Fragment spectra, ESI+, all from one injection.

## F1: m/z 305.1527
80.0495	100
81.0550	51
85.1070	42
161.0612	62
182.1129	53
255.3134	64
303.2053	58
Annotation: Best ion formula, uncertain: C16H22ClN4+. A better scan would help confirm this. Eluted at 630 s.

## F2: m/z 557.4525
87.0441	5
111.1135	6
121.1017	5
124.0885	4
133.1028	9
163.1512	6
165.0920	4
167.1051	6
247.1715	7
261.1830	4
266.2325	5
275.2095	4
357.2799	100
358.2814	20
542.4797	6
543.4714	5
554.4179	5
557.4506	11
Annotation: Best ion formula, uncertain: C36H61O4+. A better scan would help confirm this. Eluted at 547 s.

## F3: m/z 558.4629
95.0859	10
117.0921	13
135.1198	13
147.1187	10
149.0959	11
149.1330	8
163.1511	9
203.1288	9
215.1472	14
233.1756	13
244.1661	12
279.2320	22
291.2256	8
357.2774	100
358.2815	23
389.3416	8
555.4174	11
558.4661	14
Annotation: By mass alone: 149.1330 C11H17+, 95.0859 C7H11+. Eluted at 528 s.

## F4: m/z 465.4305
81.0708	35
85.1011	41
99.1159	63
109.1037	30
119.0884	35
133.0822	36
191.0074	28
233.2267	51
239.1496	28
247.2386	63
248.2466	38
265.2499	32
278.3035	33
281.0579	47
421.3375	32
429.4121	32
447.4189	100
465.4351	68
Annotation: Losses from the precursor: H2O to 447.4189. By mass alone: 99.1159 C7H15+, 85.1011 C6H13+. Eluted at 578 s.

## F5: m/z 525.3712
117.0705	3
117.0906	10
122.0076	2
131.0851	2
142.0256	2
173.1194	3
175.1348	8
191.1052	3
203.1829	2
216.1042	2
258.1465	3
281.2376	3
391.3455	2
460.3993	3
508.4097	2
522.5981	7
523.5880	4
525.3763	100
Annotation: By mass alone: 131.0851 C10H11+, 117.0705 C9H9+. Eluted at 521 s.

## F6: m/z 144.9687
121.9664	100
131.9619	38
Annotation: Likely inorganic or metal-containing ion. Eluted at 629 s.

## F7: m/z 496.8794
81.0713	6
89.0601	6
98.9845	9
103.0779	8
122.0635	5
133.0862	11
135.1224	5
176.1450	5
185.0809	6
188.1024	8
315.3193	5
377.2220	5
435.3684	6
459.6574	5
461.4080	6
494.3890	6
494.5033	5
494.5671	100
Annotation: By mass alone: 89.0601 C4H9O2+. Eluted at 494 s.

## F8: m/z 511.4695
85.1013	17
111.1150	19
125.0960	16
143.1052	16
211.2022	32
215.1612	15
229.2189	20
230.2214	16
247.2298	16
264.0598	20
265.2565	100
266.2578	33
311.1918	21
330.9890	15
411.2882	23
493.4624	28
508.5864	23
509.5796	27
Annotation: The ion is C32H63O4+. A better scan would help confirm this. Some main peaks are unassigned, so the spectrum may be mixed. Eluted at 611 s.

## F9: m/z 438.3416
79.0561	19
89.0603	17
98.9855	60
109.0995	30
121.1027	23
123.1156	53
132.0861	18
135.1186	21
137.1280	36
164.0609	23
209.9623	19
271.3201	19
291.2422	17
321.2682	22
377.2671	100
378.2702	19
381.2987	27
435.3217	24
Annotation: By mass alone: 89.0603 C4H9O2+. Eluted at 445 s.

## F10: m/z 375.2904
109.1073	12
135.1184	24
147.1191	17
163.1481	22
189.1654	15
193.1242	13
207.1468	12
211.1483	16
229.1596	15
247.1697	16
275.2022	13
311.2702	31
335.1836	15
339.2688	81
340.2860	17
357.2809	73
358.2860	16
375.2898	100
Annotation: The ion is C24H39O3+. A better scan would help confirm this. Eluted at 583 s.

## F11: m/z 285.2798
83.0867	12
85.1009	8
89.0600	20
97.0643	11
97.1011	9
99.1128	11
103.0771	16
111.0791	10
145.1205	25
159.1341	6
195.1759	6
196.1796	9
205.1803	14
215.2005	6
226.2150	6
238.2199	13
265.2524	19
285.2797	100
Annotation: Assigned ions: 215.2005 C13H27O2+, 97.1011 C7H13+, 97.0643 C6H9O+, 85.1009 C6H13+. Likely formula C18H36O2 ([M+H]+, ion C18H37O2+). Eluted at 489 s.

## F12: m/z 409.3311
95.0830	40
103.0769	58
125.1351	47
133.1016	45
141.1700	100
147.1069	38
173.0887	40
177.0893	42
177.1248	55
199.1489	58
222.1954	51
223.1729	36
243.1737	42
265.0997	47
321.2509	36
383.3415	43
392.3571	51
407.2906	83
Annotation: Best ion formula, uncertain: C25H45O4+. A better scan would help confirm this. Some main peaks are unassigned, so the spectrum may be mixed. Eluted at 470 s.

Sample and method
Organism: Homo sapiens
MS platform: maXis
Preparation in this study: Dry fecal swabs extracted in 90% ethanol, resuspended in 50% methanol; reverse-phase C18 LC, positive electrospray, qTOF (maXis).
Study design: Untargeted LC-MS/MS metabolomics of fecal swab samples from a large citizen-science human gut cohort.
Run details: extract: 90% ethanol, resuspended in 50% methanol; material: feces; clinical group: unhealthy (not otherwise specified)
Dataset: AmericanGut3K dataset
Tags: Fecal
Repository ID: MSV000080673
